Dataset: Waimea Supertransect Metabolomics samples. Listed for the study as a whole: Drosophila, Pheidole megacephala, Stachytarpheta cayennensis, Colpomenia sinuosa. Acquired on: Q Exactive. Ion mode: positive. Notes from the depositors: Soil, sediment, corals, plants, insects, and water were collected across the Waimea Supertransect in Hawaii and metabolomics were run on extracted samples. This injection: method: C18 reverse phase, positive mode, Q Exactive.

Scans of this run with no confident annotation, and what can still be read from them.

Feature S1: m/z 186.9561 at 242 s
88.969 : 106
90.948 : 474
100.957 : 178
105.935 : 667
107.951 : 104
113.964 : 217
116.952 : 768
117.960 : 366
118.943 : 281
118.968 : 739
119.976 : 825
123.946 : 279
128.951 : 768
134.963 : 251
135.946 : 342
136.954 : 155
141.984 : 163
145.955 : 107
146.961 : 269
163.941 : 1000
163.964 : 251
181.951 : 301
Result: Reads as inorganic or metal-containing ion. Estimated probability 0.80.

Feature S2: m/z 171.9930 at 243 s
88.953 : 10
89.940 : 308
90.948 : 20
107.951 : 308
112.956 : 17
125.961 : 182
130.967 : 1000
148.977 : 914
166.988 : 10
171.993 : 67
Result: Reads as inorganic or metal-containing ion. Estimated probability 0.80.

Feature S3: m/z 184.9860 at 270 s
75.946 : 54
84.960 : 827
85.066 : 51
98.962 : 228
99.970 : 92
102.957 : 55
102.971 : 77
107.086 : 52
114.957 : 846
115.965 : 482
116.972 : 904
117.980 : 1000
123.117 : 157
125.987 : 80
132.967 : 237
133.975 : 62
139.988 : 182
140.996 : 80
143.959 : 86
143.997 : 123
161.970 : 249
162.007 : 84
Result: Reads as inorganic or metal-containing ion. Estimated probability 0.80.

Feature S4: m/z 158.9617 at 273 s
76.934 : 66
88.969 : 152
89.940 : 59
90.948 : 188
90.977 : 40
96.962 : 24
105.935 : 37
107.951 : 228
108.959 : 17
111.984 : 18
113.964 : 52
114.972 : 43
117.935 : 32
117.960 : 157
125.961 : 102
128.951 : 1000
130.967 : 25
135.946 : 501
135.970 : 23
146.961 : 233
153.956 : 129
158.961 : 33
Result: Reads as inorganic or metal-containing ion. Estimated probability 0.80.

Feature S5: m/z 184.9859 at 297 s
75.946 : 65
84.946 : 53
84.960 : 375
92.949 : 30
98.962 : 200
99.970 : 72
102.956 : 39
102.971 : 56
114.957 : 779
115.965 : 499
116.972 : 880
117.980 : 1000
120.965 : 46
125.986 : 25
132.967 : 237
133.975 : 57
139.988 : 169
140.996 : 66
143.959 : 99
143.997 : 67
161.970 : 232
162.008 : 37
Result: Reads as inorganic or metal-containing ion. Estimated probability 0.80.

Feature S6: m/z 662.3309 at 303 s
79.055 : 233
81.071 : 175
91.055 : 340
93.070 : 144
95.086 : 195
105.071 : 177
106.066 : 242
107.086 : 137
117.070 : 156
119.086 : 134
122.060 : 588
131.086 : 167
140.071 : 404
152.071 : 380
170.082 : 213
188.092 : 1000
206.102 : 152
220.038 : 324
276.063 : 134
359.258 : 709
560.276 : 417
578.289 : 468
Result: Best ion formula, uncertain: C31H53NO12P+. Estimated probability 0.66.
Structure candidates for C31H52NO12P [M+H]+, most likely first: CCC=CCC=CCC=CCC=CCC=CCCCC(=O)OC(CO)COP(=O)(O)OCCNCC1(O)OCC(O)C(O)C1O (in silico): 0.08; CCC=CCC=CCC=CCC=CCC=CCCCC(=O)OCC(O)COP(=O)(O)OCCNCC1(O)OCC(O)C(O)C1O (in silico): 0.05; other: 0.87
Fragment ions: m/z 578.289 C30H45NO8P+ (CH8O4 lost); m/z 560.276 C27H45O10P+•; m/z 276.063 C10H15NO6P+; m/z 220.038 C7H11NO5P+; m/z 206.102 C8H16NO5+; m/z 188.092 C8H14NO4+; m/z 170.082 C8H12NO3+; m/z 152.071 C8H10NO2+; m/z 140.071 C7H10NO2+; m/z 131.086 C10H11+; m/z 122.060 C7H8NO+; m/z 119.086 C9H11+; m/z 117.070 C9H9+; m/z 107.086 C8H11+; m/z 106.066 C7H8N+; m/z 105.071 C8H9+; m/z 95.086 C7H11+; m/z 93.070 C7H9+; m/z 91.055 C7H7+; m/z 81.071 C6H9+; m/z 79.055 C6H7+

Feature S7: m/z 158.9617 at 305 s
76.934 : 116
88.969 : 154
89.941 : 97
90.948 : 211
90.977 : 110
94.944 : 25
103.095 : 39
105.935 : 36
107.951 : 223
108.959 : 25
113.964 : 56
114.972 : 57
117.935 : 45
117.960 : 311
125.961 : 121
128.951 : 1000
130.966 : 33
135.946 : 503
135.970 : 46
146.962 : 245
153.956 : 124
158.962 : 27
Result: Reads as inorganic or metal-containing ion. Estimated probability 0.80.

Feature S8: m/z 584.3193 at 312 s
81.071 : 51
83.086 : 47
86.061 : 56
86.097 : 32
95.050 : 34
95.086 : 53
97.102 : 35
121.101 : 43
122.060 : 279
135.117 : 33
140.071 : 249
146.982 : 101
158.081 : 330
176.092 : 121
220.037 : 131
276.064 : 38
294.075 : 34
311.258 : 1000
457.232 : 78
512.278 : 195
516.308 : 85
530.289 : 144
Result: C26H51NO11P+; most likely C26H50NO11P as [M+H]+. No structure assigned. Estimated probability 0.73.
Fragment ions: m/z 530.289 C26H45NO8P+ (3 H2O lost); m/z 512.278 C26H43NO7P+ (H8O4 lost); m/z 311.258 C19H35O3+; m/z 220.037 C7H11NO5P+; m/z 176.092 C7H14NO4+; m/z 158.081 C7H12NO3+; m/z 140.071 C7H10NO2+; m/z 122.060 C7H8NO+; m/z 121.101 C9H13+; m/z 95.086 C7H11+; m/z 86.061 C4H8NO+; m/z 83.086 C6H11+; m/z 81.071 C6H9+

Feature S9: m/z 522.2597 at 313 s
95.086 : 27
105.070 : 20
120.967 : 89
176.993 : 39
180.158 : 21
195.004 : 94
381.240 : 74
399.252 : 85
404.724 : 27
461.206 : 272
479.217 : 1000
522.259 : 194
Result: A weak lead: LPE 20:5, C25H42NO7P, [M+Na]+. Estimated probability 0.68.
Fragment ions: m/z 522.259 C25H42NNaO7P+ (precursor); m/z 479.217 C23H37NaO7P+ (C2H5N lost); m/z 381.240 C23H34NaO3+; m/z 195.004 C3H9NaO6P+

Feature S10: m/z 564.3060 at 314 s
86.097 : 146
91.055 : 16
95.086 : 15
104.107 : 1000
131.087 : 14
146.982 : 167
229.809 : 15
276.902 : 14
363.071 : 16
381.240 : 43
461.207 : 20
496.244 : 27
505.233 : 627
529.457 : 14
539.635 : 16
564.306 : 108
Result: A weak lead: LPC 20:5, C28H48NO7P, [M+Na]+. Estimated probability 0.50.
Fragment ions: m/z 564.306 C28H48NNaO7P+ (precursor); m/z 505.233 C25H39NaO7P+ (C3H9N lost); m/z 146.982 C2H5NaO4P+; m/z 104.107 C5H14NO+; m/z 86.097 C5H12N+

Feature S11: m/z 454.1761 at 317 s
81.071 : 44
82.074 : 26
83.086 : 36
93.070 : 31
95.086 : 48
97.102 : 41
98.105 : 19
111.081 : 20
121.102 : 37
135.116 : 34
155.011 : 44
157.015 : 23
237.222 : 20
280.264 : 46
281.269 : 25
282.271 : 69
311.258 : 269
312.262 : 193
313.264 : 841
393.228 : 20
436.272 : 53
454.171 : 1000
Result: Low-mass fragments fit 95.086 C7H11+, 81.071 C6H9+.

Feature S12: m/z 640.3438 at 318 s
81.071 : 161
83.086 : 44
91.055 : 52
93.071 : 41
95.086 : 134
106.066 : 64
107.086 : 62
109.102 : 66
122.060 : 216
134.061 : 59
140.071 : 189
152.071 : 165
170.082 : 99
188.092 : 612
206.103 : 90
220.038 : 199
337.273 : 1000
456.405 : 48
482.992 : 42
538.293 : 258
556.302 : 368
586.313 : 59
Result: C29H55NO12P+; most likely C29H54NO12P as [M+H]+. No structure assigned. Estimated probability 0.92.
Structure candidates for C29H54NO12P [M+H]+, most likely first: CCCCCC=CCC=CCCCCCCCC(=O)OCC(O)COP(=O)(O)OCCNCC1(O)OCC(O)C(O)C1O: 0.39; CCCCCC=CCC=CCCCCCCCC(=O)OC(CO)COP(=O)(O)OCCNCC1(O)OCC(O)C(O)C1O: 0.27; Hexosyl LPE 18:2, CCCCCC=CCC=CCCCCCCCC(=O)OC(CO)COP(=O)(O)OCCNC1OC(CO)C(O)C(O)C1O: 0.06; other: 0.28
Fragment ions: m/z 220.038 C7H11NO5P+; m/z 206.103 C8H16NO5+; m/z 188.092 C8H14NO4+; m/z 170.082 C8H12NO3+; m/z 152.071 C8H10NO2+; m/z 140.071 C7H10NO2+; m/z 134.061 C8H8NO+; m/z 122.060 C7H8NO+; m/z 109.102 C8H13+; m/z 107.086 C8H11+; m/z 106.066 C7H8N+; m/z 95.086 C7H11+; m/z 93.071 C7H9+; m/z 91.055 C7H7+; m/z 83.086 C6H11+; m/z 81.071 C6H9+

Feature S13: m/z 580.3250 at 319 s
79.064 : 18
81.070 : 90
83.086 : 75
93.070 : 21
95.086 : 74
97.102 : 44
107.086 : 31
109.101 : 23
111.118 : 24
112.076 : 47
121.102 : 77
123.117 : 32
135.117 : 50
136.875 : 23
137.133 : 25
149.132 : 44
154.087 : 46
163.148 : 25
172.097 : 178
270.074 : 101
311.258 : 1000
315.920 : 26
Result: [M+H]+ of C27H50NO10P; probably CCCCCCC=CCCCCCCCC(=O)OCC(O)COP(=O)(O)OCC(NC(=O)CCCC)C(=O)O or a near isomer. Likely class: Glycerophospholipids. Estimated probability 0.73.
Structure candidates for C27H50NO10P [M+H]+, most likely first: CCCCCCC=CCCCCCCCC(=O)OCC(O)COP(=O)(O)OCC(NC(=O)CCCC)C(=O)O: 0.73; other: 0.27
Fragment ions: m/z 311.258 C19H35O3+; m/z 270.074 C8H17NO7P+; m/z 172.097 C8H14NO3+; m/z 154.087 C8H12NO2+; m/z 149.132 C11H17+; m/z 135.117 C10H15+; m/z 121.102 C9H13+; m/z 112.076 C6H10NO+; m/z 97.102 C7H13+; m/z 95.086 C7H11+; m/z 83.086 C6H11+; m/z 81.070 C6H9+

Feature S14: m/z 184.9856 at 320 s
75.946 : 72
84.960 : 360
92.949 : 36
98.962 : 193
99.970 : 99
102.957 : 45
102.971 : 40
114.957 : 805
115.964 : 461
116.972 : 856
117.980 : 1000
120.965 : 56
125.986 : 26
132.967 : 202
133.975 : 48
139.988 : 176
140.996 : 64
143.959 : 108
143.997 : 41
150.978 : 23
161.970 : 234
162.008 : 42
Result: Reads as inorganic or metal-containing ion. Estimated probability 0.80.

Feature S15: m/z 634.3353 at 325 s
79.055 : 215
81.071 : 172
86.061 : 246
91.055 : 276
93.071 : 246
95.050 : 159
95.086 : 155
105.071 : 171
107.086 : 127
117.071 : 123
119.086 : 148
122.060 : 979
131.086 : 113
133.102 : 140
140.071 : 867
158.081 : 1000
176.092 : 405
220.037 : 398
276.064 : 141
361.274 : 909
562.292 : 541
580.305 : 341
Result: Ranked ion formulas (unconfirmed): C30H53NO11P+, score 0.31. Losses from the precursor: 3 H2O to 580.305. Low-mass fragments fit 133.102 C10H13+, 131.086 C10H11+, 122.060 C7H8NO+, 119.086 C9H11+, 117.071 C9H9+, 107.086 C8H11+, 105.071 C8H9+, 95.086 C7H11+, 95.050 C6H7O+, 93.071 C7H9+, 91.055 C7H7+, 86.061 C4H8NO+, 81.071 C6H9+, 79.055 C6H7+.

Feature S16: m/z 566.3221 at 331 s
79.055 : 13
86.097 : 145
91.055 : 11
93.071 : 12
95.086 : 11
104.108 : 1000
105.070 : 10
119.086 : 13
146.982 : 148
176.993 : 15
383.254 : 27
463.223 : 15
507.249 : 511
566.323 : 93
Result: A weak lead: LPC 20:4, C28H50NO7P, [M+Na]+. Estimated probability 0.54.
Fragment ions: m/z 566.323 C28H50NNaO7P+ (precursor); m/z 507.249 C25H41NaO7P+ (C3H9N lost); m/z 146.982 C2H5NaO4P+; m/z 104.108 C5H14NO+; m/z 86.097 C5H12N+

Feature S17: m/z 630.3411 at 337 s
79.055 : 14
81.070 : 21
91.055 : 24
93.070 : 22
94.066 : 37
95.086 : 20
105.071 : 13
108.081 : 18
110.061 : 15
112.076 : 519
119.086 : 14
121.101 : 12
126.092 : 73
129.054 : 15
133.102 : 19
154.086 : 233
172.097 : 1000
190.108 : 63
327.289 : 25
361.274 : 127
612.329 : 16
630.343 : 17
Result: Ranked ion formulas (unconfirmed): C38H48NO7+, score 0.27; C36H49NNaO7+, score 0.11. Low-mass fragments fit 126.092 C7H12NO+, 112.076 C6H10NO+.

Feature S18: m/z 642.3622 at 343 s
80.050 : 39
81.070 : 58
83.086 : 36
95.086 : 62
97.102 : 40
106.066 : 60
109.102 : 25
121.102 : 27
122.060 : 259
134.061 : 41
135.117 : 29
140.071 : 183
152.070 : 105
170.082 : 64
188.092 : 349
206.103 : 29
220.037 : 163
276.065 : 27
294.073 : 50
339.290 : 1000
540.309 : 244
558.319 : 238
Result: Low-mass fragments fit 170.082 C8H12NO3+, 122.060 C7H8NO+, 106.066 C7H8N+, 95.086 C7H11+, 81.070 C6H9+.

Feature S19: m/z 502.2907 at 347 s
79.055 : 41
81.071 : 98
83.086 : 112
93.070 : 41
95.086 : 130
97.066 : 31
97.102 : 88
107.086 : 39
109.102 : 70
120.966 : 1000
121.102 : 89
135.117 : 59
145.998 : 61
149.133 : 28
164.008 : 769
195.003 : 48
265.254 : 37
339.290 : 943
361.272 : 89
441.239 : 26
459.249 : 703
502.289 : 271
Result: Composition C23H46NNaO7P+; not identified further. Likely class: Glycerophospholipids. Estimated probability 1.00.
Fragment ions: m/z 502.289 C23H46NNaO7P+ (precursor); m/z 459.249 C21H41NaO7P+ (C2H5N lost); m/z 361.272 C21H38NaO3+; m/z 195.003 C3H9NaO6P+; m/z 164.008 C2H8NNaO4P+; m/z 145.998 C2H6NNaO3P+; m/z 135.117 C10H15+; m/z 121.102 C9H13+; m/z 109.102 C8H13+; m/z 97.102 C7H13+; m/z 95.086 C7H11+; m/z 93.070 C7H9+; m/z 83.086 C6H11+; m/z 81.071 C6H9+; m/z 79.055 C6H7+

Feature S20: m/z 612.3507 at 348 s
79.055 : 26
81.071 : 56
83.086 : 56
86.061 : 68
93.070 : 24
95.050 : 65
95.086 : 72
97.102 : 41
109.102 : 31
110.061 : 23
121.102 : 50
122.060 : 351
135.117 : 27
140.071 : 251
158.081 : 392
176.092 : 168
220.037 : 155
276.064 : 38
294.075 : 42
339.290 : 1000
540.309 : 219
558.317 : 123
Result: Ranked ion formulas (unconfirmed): C28H55NO11P+, score 0.73; C33H51NNaO8+, score 0.18. If right, neutral C28H54NO11P, [M+H]+. Assuming C28H55NO11P+: main product ions: 339.290 C21H39O3+, 294.075 C10H17NO7P+, 220.037 C7H11NO5P+, 176.092 C7H14NO4+, 158.081 C7H12NO3+, 140.071 C7H10NO2+, 122.060 C7H8NO+, 121.102 C9H13+, 97.102 C7H13+, 95.086 C7H11+, 95.050 C6H7O+, 86.061 C4H8NO+, 83.086 C6H11+, 81.071 C6H9+.

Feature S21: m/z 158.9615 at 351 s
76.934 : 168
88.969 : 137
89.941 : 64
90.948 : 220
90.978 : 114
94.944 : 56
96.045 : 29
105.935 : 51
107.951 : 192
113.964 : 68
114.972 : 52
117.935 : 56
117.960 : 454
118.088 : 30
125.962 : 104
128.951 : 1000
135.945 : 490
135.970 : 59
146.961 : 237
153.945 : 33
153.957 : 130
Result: Reads as inorganic or metal-containing ion. Estimated probability 0.80.

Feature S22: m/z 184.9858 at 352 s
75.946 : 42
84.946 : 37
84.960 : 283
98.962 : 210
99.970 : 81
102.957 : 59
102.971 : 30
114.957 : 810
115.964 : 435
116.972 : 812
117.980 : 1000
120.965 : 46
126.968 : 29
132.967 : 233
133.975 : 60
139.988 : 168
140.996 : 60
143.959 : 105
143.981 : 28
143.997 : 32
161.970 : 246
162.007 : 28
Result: Reads as inorganic or metal-containing ion. Estimated probability 0.80.
